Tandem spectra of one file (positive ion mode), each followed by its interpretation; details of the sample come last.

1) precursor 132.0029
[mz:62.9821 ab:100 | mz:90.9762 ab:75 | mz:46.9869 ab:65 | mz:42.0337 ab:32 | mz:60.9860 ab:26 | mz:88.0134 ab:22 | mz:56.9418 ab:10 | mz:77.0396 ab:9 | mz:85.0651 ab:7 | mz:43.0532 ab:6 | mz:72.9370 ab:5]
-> Likely inorganic or metal-containing ion. Estimated probability 0.80. RT = 3.3 min

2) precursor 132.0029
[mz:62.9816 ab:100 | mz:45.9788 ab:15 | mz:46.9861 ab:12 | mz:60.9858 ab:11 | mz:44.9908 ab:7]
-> Likely inorganic or metal-containing ion. Estimated probability 0.80. RT = 3.3 min

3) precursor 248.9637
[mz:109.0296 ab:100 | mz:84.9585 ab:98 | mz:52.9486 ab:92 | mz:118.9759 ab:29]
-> Ion formula probably C9H6NaO3S2+. Another ion of the same compound would help confirm this. Some main peaks are unassigned, so the spectrum may be mixed. RT = 3.3 min

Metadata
Organism or sample type: Phaeobacter piscinae
Mass spectrometer: 6540 Q-TOF LC/MS
Study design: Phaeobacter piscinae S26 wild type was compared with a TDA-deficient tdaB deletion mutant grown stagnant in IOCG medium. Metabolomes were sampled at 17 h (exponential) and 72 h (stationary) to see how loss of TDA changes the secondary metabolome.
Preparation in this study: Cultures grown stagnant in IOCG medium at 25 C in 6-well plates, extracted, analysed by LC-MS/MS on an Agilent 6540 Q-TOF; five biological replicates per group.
Strain: S26
Genotype: wild type
Time: 72 h
Genome: PRJNA266107
Study: Phaeobacter and mutant time series 17 and 72 hours
Repository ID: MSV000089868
